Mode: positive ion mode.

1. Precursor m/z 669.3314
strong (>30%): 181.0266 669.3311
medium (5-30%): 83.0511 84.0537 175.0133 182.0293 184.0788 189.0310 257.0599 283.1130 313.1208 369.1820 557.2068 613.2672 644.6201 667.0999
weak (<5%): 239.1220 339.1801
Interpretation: Unassigned. RT = 640 s

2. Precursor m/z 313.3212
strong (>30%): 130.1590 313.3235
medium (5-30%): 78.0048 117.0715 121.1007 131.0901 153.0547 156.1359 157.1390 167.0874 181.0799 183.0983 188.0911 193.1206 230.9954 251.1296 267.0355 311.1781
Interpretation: Tentative composition C19H41N2O+. RT = 640 s.
Peaks:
130.1590 C8H20N+ loss of C11H21NO
313.3235 C19H41N2O+ (precursor)

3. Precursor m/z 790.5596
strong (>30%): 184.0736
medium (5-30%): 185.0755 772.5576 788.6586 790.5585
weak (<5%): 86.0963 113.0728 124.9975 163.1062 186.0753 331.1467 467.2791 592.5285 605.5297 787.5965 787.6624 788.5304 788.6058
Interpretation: Tentative composition C42H81NO10P+. The call may need more than this one scan. RT = 641 s.
Peaks:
184.0736 C5H15NO4P+
790.5585 C42H81NO10P+ (precursor)

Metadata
Sample origin: Mus musculus
Mass spectrometer: maXis 4G
Preparation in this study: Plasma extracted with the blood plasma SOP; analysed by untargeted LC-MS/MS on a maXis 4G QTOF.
Run details: group: germ-free mouse
Study: Nobel twin study blood plasma
